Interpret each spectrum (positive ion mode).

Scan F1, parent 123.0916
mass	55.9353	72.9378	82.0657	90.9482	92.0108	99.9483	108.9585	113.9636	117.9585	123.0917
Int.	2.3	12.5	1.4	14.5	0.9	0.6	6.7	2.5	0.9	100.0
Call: Ion formula probably C7H11N2+. This spectrum alone may not be enough to confirm it. It comes off at 2828 s.

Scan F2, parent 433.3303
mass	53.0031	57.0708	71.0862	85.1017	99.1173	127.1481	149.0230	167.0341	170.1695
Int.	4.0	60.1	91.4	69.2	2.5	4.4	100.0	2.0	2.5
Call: Likely formula C27H44O4 ([M+H]+, ion C27H45O4+). Class: Benzene and substituted derivatives. Estimated probability 0.92. It comes off at 2840 s.
Candidates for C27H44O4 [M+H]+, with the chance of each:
CC(C)CCCCCCCOC(=O)c1ccccc1C(=O)OCCCCCCC(C)C: 14%
2-O-decyl 1-O-nonyl benzene-1,2-dicarboxylate, CCCCCCCCCCOC(=O)c1ccccc1C(=O)OCCCCCCCCC: 9%
something else: 77%
Assigned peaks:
m/z 57.0708 C4H9+
m/z 71.0862 C5H11+
m/z 85.1017 C6H13+
m/z 127.1481 C9H19+
m/z 149.0230 C8H5O3+

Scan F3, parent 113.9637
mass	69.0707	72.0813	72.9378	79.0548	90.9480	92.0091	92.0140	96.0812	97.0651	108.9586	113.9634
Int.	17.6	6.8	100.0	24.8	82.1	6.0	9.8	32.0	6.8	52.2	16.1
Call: Probably not a sample metabolite as such: iron adduct ion, FeC2H4NO+. Estimated probability 0.97. It comes off at 2823 s.

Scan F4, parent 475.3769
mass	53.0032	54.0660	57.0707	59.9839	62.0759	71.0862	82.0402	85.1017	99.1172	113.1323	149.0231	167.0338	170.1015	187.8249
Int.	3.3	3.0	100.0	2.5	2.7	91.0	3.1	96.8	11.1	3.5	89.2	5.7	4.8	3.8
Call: Likely formula C30H50O4 ([M+H]+, ion C30H51O4+). Class: Benzene and substituted derivatives. Estimated probability 0.88. It comes off at 2829 s.
Candidates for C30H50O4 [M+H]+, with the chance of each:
bis(9-methyldecyl) benzene-1,2-dicarboxylate, CC(C)CCCCCCCCOC(=O)c1ccccc1C(=O)OCCCCCCCCC(C)C: 15%
Diundecyl phthalate, CCCCCCCCCCCOC(=O)c1ccccc1C(=O)OCCCCCCCCCCC: 7%
bis(3,7,7-trimethyloctyl) benzene-1,2-dicarboxylate, CC(CCCC(C)(C)C)CCOC(=O)c1ccccc1C(=O)OCCC(C)CCCC(C)(C)C: 5%
something else: 73%
Assigned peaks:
m/z 57.0707 C4H9+
m/z 71.0862 C5H11+
m/z 85.1017 C6H13+
m/z 99.1172 C7H15+
m/z 149.0231 C8H5O3+
m/z 167.0338 C8H7O4+

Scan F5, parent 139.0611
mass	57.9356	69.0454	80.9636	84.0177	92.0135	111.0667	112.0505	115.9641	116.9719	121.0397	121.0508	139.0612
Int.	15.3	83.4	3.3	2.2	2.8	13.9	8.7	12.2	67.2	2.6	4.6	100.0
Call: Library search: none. No formula scored well. Losses from the precursor: HCN to 112.0505, CO to 111.0667. By mass alone: 121.0508 C5H5N4+, 112.0505 C4H6N3O+, 111.0667 C4H7N4+. It comes off at 2832 s.

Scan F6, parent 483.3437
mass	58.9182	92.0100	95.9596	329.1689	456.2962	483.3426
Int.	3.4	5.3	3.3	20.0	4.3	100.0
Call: The ion is C29H48NaO4+. Another ion of the same compound would help confirm this. It comes off at 2821 s.

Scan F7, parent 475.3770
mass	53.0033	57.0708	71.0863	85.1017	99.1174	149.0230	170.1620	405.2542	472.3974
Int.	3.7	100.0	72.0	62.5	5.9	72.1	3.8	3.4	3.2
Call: Likely formula C30H50O4 ([M+H]+, ion C30H51O4+). Class: Benzene and substituted derivatives. Estimated probability 0.88. It comes off at 2840 s.
Candidates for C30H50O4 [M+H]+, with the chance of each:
bis(9-methyldecyl) benzene-1,2-dicarboxylate, CC(C)CCCCCCCCOC(=O)c1ccccc1C(=O)OCCCCCCCCC(C)C: 15%
Diundecyl phthalate, CCCCCCCCCCCOC(=O)c1ccccc1C(=O)OCCCCCCCCCCC: 7%
bis(3,7,7-trimethyloctyl) benzene-1,2-dicarboxylate, CC(CCCC(C)(C)C)CCOC(=O)c1ccccc1C(=O)OCCC(C)CCCC(C)(C)C: 5%
something else: 73%
Assigned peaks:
m/z 57.0708 C4H9+
m/z 71.0863 C5H11+
m/z 85.1017 C6H13+
m/z 99.1174 C7H15+
m/z 149.0230 C8H5O3+

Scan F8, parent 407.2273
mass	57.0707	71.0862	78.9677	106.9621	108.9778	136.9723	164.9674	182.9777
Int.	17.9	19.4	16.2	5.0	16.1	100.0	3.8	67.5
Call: Likely formula C20H38O4S2 ([M+H]+, ion C20H39O4S2+). Estimated probability 0.90. It comes off at 2822 s.
Candidates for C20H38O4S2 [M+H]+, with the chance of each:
CCCCC(CC)COC(=O)CSSCC(=O)OCC(CC)CCCC: 40%
CC(C)CCCCCOC(=O)CSSCC(=O)OCCCCCC(C)C: 6%
octyl 2-[(2-octoxy-2-oxoethyl)disulfanyl]acetate, CCCCCCCCOC(=O)CSSCC(=O)OCCCCCCCC: 4%
something else: 50%
Assigned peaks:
m/z 57.0707 C4H9+
m/z 71.0862 C5H11+
m/z 78.9677 CH3S2+
m/z 106.9621 C2H3OS2+
m/z 108.9778 C2H5OS2+
m/z 136.9723 C3H5O2S2+
m/z 182.9777 C4H7O4S2+

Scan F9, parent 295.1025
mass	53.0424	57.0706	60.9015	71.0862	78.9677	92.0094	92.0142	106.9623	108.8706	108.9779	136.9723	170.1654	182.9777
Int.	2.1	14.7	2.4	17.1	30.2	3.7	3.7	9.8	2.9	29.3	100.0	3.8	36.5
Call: Likely formula C12H22O4S2 ([M+H]+, ion C12H23O4S2+). Class: Carboxylic acids and derivatives. Estimated probability 0.81. It comes off at 2833 s.
Assigned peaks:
m/z 57.0706 C4H9+
m/z 71.0862 C5H11+
m/z 78.9677 CH3S2+
m/z 106.9623 C2H3OS2+
m/z 108.9779 C2H5OS2+
m/z 136.9723 C3H5O2S2+
m/z 182.9777 C4H7O4S2+

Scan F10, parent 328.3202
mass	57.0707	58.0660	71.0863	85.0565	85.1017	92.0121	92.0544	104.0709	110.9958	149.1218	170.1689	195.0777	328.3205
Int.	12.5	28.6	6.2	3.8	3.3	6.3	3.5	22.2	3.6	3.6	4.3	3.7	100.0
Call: [M+H]+ of C20H41NO2; probably carboxymethyl-hexadecyl-dimethylazanium, CCCCCCCCCCCCCCCC[N+](C)(C)CC(=O)[O-] or a near isomer. Class: Carboxylic acids and derivatives. Estimated probability 0.79. It comes off at 2836 s.
Candidates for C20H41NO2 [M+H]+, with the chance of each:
carboxymethyl-hexadecyl-dimethylazanium, CCCCCCCCCCCCCCCC[N+](C)(C)CC(=O)[O-]: 79%
something else: 21%
Assigned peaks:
m/z 57.0707 C4H9+
m/z 58.0660 C3H8N+
m/z 71.0863 C5H11+
m/z 85.1017 C6H13+
m/z 104.0709 C4H10NO2+
m/z 328.3205 C20H42NO2+ precursor

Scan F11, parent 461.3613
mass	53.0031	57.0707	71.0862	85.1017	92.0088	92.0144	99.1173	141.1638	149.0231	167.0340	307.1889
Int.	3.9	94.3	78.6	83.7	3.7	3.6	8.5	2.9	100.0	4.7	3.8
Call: Tentatively CC(C)CCCCCCCCOC(=O)c1ccccc1C(=O)OCCCCCCCC(C)C or a related isomer (C29H48O4, [M+H]+). Class: Benzene and substituted derivatives. Estimated probability 0.51. It comes off at 2838 s.
Candidates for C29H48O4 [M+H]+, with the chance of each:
CC(C)CCCCCCCCOC(=O)c1ccccc1C(=O)OCCCCCCCC(C)C: 16%
1-O-decyl 2-O-undecyl benzene-1,2-dicarboxylate, CCCCCCCCCCCOC(=O)c1ccccc1C(=O)OCCCCCCCCCC: 8%
CC(C)CCCCCCCCCCOC(=O)c1ccccc1C(=O)OCCCCCC(C)C: 5%
1-O-decyl 2-O-(9-methyldecyl) benzene-1,2-dicarboxylate, CCCCCCCCCCOC(=O)c1ccccc1C(=O)OCCCCCCCCC(C)C: 4%
2-O-(8-methylnonyl) 1-O-undecyl benzene-1,2-dicarboxylate, CCCCCCCCCCCOC(=O)c1ccccc1C(=O)OCCCCCCCC(C)C: 3%
something else: 64%
Assigned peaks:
m/z 57.0707 C4H9+
m/z 71.0862 C5H11+
m/z 85.1017 C6H13+
m/z 99.1173 C7H15+
m/z 149.0231 C8H5O3+
m/z 167.0340 C8H7O4+

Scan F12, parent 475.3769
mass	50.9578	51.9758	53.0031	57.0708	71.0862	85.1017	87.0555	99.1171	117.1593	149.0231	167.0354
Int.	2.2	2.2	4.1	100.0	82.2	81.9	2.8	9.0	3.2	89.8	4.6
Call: Likely formula C30H50O4 ([M+H]+, ion C30H51O4+). Class: Benzene and substituted derivatives. Estimated probability 0.88. It comes off at 2817 s.
Candidates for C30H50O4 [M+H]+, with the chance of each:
bis(9-methyldecyl) benzene-1,2-dicarboxylate, CC(C)CCCCCCCCOC(=O)c1ccccc1C(=O)OCCCCCCCCC(C)C: 15%
Diundecyl phthalate, CCCCCCCCCCCOC(=O)c1ccccc1C(=O)OCCCCCCCCCCC: 7%
bis(3,7,7-trimethyloctyl) benzene-1,2-dicarboxylate, CC(CCCC(C)(C)C)CCOC(=O)c1ccccc1C(=O)OCCC(C)CCCC(C)(C)C: 5%
something else: 73%
Assigned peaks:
m/z 53.0031 C3HO+
m/z 57.0708 C4H9+
m/z 71.0862 C5H11+
m/z 85.1017 C6H13+
m/z 99.1171 C7H15+
m/z 149.0231 C8H5O3+

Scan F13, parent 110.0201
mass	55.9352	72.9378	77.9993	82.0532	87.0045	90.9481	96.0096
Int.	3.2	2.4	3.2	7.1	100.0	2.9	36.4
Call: Probably not a sample metabolite as such: magnesium adduct ion, MgC2H4N3O+. Estimated probability 0.92. It comes off at 2831 s.

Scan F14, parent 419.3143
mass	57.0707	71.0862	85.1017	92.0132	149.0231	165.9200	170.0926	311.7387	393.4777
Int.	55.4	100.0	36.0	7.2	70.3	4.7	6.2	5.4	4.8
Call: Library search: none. No formula scored well. By mass alone: 170.0926 C7H12N3O2+, 85.1017 C6H13+. It comes off at 2841 s.

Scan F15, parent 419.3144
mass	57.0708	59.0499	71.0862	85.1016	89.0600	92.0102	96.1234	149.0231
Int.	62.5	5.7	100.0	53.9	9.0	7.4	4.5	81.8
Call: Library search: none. No formula scored well. By mass alone: 149.0231 C8H5O3+, 89.0600 C4H9O2+, 85.1016 C6H13+. It comes off at 2818 s.

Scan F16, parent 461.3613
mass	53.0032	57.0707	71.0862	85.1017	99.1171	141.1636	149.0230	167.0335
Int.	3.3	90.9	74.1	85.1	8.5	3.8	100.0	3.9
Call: Tentatively CC(C)CCCCCCCCOC(=O)c1ccccc1C(=O)OCCCCCCCC(C)C or a related isomer (C29H48O4, [M+H]+). Class: Benzene and substituted derivatives. Estimated probability 0.51. It comes off at 2827 s.
Candidates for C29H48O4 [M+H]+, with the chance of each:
CC(C)CCCCCCCCOC(=O)c1ccccc1C(=O)OCCCCCCCC(C)C: 16%
1-O-decyl 2-O-undecyl benzene-1,2-dicarboxylate, CCCCCCCCCCCOC(=O)c1ccccc1C(=O)OCCCCCCCCCC: 8%
CC(C)CCCCCCCCCCOC(=O)c1ccccc1C(=O)OCCCCCC(C)C: 5%
1-O-decyl 2-O-(9-methyldecyl) benzene-1,2-dicarboxylate, CCCCCCCCCCOC(=O)c1ccccc1C(=O)OCCCCCCCCC(C)C: 4%
2-O-(8-methylnonyl) 1-O-undecyl benzene-1,2-dicarboxylate, CCCCCCCCCCCOC(=O)c1ccccc1C(=O)OCCCCCCCC(C)C: 3%
something else: 64%
Assigned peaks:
m/z 57.0707 C4H9+
m/z 71.0862 C5H11+
m/z 85.1017 C6H13+
m/z 99.1171 C7H15+
m/z 149.0230 C8H5O3+

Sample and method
Acquired on: Q Exactive
Method: iterative inclusion list acquisition
Material: sewage sludge
Title: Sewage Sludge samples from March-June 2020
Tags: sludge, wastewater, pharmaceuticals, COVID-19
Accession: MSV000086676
